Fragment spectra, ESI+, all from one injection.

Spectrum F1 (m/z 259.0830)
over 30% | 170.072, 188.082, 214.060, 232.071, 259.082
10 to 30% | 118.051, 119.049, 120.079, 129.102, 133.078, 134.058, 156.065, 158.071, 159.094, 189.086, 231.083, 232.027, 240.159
Ion C12H11N4O3+, likely [M+H]+ of C12H10N4O3; structure open. Estimated probability 0.76. Retention time: 110 s.
Peak formulas, by exact mass: 259.082: C12H11N4O3+ precursor; 232.071: C11H10N3O3+ (HCN lost); 214.060: C11H8N3O2+ (CH3NO lost); 188.082: C10H10N3O+ (C2HNO2 lost); 170.072: C10H8N3+ (C2H3NO3 lost); 158.071: C9H8N3+ (C3H3NO3 lost); 134.058: C6H6N4+•; 119.049: C8H7O+ (C4H4N4O2 lost)
Possible structures for C12H10N4O3 [M+H]+ (probability): 11-hydroxylumichrome, Cc1cc2nc3[nH]c(=O)[nH]c(=O)c3nc2cc1CO, p=0.21; other, p=0.79

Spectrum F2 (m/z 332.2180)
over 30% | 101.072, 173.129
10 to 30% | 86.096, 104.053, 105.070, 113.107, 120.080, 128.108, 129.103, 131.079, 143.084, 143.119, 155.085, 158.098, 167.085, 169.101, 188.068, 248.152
Ion formula probably C15H30N3O5+. This scan alone may not settle the call. Estimated probability 0.69. Retention time: 109 s.
Peak formulas, by exact mass: 248.152: C14H20N2O2+•; 173.129: C8H17N2O2+ (C7H13NO3 lost); 169.101: C13H13+ (C2H17N3O5 lost); 158.098: C11H12N+ (C4H18N2O5 lost); 155.085: C12H11+ (C3H19N3O5 lost); 129.103: C6H13N2O+; 128.108: C7H14NO+; 120.080: C8H10N+; 113.107: C6H13N2+; 105.070: C8H9+; 101.072: C4H9N2O+; 86.096: C5H12N+
Possible structures for C15H29N3O5 [M+H]+ (probability): Ser-Leu-Leu, CC(C)CC(NC(=O)C(CC(C)C)NC(=O)C(N)CO)C(=O)O, p=0.07; Thr-Val-Leu, CC(C)CC(NC(=O)C(NC(=O)C(N)C(C)O)C(C)C)C(=O)O, p=0.07; Ser-Ile-Ile, CCC(C)C(NC(=O)C(NC(=O)C(N)CO)C(C)CC)C(=O)O, p=0.06; Ser-Ile-Leu, CCC(C)C(NC(=O)C(N)CO)C(=O)NC(CC(C)C)C(=O)O, p=0.03; Ser-Leu-Ile, CCC(C)C(NC(=O)C(CC(C)C)NC(=O)C(N)CO)C(=O)O, p=0.03; other, p=0.74

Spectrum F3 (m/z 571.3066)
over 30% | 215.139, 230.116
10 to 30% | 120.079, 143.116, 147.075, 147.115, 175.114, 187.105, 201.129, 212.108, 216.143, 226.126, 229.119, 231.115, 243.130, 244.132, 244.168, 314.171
Ion C25H43N6O9+, likely [M+H]+ of C25H42N6O9; structure open. Likely class: Polypeptides. This scan alone may not settle the call. Estimated probability 0.92. Retention time: 107 s.
Peak formulas, by exact mass: 314.171: C14H24N3O5+; 243.130: C6H19N4O6+; 215.139: C10H19N2O3+; 212.108: C14H14NO+; 201.129: C14H17O+
Possible structures for C25H42N6O9 [M+H]+ (probability): CCC(C)C(NC(=O)C(N)CCC(=O)O)C(=O)NC(C(=O)N1CCCC1C(=O)NC(CC(N)=O)C(=O)O)C(C)C, p=0.44; other, p=0.56

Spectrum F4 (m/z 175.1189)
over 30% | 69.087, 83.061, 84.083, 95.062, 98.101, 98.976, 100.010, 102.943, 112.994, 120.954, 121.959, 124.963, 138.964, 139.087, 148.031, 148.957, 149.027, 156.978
By mass alone: 83.061 C4H7N2+. No confident formula. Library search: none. Retention time: 20 s.

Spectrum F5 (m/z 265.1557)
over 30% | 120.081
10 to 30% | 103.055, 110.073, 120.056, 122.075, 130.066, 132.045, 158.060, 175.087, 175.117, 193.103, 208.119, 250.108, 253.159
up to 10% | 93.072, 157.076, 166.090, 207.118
Ion C14H21N2O3+, likely [M+H]+ of C14H20N2O3; structure open. This scan alone may not settle the call. Estimated probability 0.82. Retention time: 108 s.
Peak formulas, by exact mass: 175.087: C10H11N2O+ (C4H10O2 lost); 132.045: C8H6NO+ (C6H15NO2 lost); 130.066: C9H8N+ (C5H13NO3 lost); 120.081: C8H10N+ (C6H11NO3 lost); 120.056: C8H8O+•; 103.055: C8H7+ (C6H14N2O3 lost)

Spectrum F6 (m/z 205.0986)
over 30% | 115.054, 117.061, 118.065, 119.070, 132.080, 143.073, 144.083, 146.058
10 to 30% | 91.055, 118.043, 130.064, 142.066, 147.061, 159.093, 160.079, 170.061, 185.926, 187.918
Ion C11H13N2O2+, likely [M+H]+ of C11H12N2O2; structure open. Retention time: 73 s.

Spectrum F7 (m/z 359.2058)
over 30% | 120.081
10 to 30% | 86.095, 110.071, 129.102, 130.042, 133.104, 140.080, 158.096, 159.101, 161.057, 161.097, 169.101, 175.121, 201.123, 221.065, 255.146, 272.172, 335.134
By mass alone: 169.101 C13H13+, 158.096 C11H12N+, 120.081 C8H10N+. Possible markers: 120.081 (phenylalanine immonium). No confident formula. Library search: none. Retention time: 113 s.

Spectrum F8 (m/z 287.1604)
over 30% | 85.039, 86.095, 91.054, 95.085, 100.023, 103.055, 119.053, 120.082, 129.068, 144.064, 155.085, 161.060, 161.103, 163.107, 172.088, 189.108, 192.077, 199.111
Ion formula probably C13H23N2O5+. This spectrum alone may not be enough to confirm it. Retention time: 116 s.

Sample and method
Organism: Mus musculus
Acquired on: impact
This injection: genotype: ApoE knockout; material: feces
Project: ApoE-Knockout Mice Hypoxia Antibiotics
